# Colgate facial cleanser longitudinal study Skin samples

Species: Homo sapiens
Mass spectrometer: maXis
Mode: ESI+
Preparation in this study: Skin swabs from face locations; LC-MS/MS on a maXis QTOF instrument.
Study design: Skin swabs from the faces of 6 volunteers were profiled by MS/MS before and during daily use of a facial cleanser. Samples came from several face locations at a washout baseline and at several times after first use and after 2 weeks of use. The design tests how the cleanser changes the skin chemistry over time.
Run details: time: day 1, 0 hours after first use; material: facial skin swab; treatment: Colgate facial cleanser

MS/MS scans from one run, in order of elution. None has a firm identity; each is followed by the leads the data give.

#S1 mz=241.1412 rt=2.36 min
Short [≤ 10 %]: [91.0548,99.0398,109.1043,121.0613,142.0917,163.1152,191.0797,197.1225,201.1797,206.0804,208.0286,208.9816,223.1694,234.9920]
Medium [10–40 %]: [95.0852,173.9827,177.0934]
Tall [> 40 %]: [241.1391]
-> Fragments with one fitting formula: 95.0852 C7H11+.

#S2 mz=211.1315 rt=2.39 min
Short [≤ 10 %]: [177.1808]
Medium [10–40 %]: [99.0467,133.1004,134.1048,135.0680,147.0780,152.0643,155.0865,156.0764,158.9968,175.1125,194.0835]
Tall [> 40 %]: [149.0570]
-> The ion is C12H19O3+. This scan alone may not settle the call. Much of the strong signal is not assigned to this ion.

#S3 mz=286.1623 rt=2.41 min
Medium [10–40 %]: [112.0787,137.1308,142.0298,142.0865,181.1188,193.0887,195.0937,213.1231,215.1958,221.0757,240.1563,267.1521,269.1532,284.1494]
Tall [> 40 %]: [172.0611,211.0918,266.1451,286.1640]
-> Mass differences fit CH2O2 to 240.1563.
